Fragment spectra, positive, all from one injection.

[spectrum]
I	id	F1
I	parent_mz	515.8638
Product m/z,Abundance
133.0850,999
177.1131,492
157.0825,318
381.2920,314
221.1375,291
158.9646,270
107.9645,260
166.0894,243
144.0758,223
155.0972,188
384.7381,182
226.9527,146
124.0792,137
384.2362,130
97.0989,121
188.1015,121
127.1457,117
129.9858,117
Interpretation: Fragments with one fitting formula: 127.1457 C9H19+, 97.0989 C7H13+. Observed at 13.5 min.

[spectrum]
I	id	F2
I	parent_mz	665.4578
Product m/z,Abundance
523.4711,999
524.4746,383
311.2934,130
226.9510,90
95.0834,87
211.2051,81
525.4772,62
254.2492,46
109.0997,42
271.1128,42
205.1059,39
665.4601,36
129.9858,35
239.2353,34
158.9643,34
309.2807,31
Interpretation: Ion formula probably C36H66NaO9+. This spectrum alone may not be enough to confirm it. Estimated probability 0.73. Observed at 14.2 min.
Peak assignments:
- 109.0997 = C8H13+
- 211.2051 = C14H27O+
- 311.2934 = C20H39O2+
- 523.4711 = C33H63O4+
- 665.4601 = C36H66NaO9+ precursor

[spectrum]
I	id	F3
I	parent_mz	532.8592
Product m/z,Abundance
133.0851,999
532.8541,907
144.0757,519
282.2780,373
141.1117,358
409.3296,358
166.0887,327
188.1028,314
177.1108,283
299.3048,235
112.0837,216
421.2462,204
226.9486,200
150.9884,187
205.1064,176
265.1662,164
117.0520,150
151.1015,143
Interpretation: Fragments with one fitting formula: 117.0520 C5H9O3+. Observed at 14.5 min.

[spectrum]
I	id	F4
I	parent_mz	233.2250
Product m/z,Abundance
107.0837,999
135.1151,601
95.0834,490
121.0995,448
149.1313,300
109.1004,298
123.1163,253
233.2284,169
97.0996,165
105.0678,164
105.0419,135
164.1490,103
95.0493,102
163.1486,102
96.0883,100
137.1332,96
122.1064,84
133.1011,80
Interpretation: Ion formula probably C17H29+. Estimated probability 0.63. Observed at 10.4 min.
Peak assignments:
- 95.0834 = C7H11+
- 97.0996 = C7H13+
- 105.0678 = C8H9+
- 107.0837 = C8H11+
- 109.1004 = C8H13+
- 121.0995 = C9H13+
- 123.1163 = C9H15+
- 133.1011 = C10H13+
- 135.1151 = C10H15+ (loss of C7H14)
- 149.1313 = C11H17+ (loss of C6H12)

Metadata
Source: Photorhabdus
Acquired on: impact
Preparation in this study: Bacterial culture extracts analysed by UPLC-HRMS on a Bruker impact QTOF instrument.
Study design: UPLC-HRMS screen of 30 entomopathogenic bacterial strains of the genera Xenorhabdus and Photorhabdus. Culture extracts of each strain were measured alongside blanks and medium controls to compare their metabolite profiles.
Study: Xenorhabdus Photorhabdus GoetheUni
